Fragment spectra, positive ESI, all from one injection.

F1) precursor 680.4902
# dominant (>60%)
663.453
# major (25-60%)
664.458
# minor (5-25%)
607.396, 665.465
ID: Tentative composition C42H67NO4P+. Confidence 0.67. RT = 1921 s CE 20.
Peaks:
664.458 C41H63NO4P+ (CH4 lost)
663.453 C42H64O4P+ (NH3 lost)
607.396 C38H56O4P+ (C4H11N lost)

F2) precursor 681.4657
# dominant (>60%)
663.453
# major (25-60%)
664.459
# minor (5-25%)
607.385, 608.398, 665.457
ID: Mass differences fit H2O to 663.453. Ranked ion formulas (unconfirmed): C38H65O10+, score 0.24. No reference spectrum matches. RT = 1930 s CE 20.

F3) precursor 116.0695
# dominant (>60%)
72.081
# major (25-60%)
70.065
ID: Likely formula C5H9NO2 ([M+H]+, ion C5H10NO2+). Confidence 0.95. RT = 1991 s CE 20.
Peaks:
72.081 C4H10N+ (CO2 lost)
70.065 C4H8N+ (CH2O2 lost)
Chance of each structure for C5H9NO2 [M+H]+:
Proline, O=C(O)C1CCCN1 15%
3,5-dimethyl-1,3-oxazolidin-2-one, CC1CN(C)C(=O)O1 5%
something else 80%

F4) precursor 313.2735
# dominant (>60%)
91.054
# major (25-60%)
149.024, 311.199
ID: Tentative composition C19H37O3+. Confidence 0.51. The spectrum may be mixed. RT = 1994 s CE 20.
Peaks:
91.054 C7H7+

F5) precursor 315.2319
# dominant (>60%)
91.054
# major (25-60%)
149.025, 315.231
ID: Tentative composition C21H31O2+. A better scan would help confirm this. Confidence 0.79. RT = 2018 s CE 20.
Peaks:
315.231 C21H31O2+ precursor
91.054 C7H7+

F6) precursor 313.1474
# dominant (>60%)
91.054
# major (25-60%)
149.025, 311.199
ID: [M+H]+ of C19H20O4; a weak lead is Benzyl butyl phthalate, CCCCOC(=O)c1ccccc1C(=O)OCc1ccccc1 or something close to it. Likely class: Benzene and substituted derivatives. Confidence 0.58. RT = 2022 s CE 20.
Peaks:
149.025 C8H5O3+ (C11H16O lost)
91.054 C7H7+
Chance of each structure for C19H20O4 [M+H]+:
Benzyl butyl phthalate, CCCCOC(=O)c1ccccc1C(=O)OCc1ccccc1 58%
something else 42%

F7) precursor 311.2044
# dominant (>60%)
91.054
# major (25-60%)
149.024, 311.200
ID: Ion formula C21H27O2+; adduct and structure open. A better scan would help confirm this. Confidence 0.94. RT = 2031 s CE 20.
Peaks:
311.200 C21H27O2+ precursor
91.054 C7H7+

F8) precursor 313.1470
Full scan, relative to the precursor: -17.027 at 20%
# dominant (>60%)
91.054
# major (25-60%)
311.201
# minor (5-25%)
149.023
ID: [M+H]+ of C19H20O4; a weak lead is Benzyl butyl phthalate, CCCCOC(=O)c1ccccc1C(=O)OCc1ccccc1 or something close to it. Likely class: Benzene and substituted derivatives. Confidence 0.58. RT = 2097 s CE 20.
Peaks:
149.023 C8H5O3+ (C11H16O lost)
91.054 C7H7+
Chance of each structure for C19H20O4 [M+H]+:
Benzyl butyl phthalate, CCCCOC(=O)c1ccccc1C(=O)OCc1ccccc1 58%
something else 42%

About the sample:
Organism: Homo sapiens
Mass spectrometer: Bruker Impact II QqTOF
Study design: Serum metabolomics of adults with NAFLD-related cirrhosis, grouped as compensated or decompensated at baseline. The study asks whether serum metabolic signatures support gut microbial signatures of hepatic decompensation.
Clinical group: compensated NAFLD-related cirrhosis
Material: serum
Method: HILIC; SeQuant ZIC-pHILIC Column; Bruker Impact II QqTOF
Run details: chromatography: HILIC; SeQuant ZIC-pHILIC Column
Project: Cirrhosis-related metabolomics study
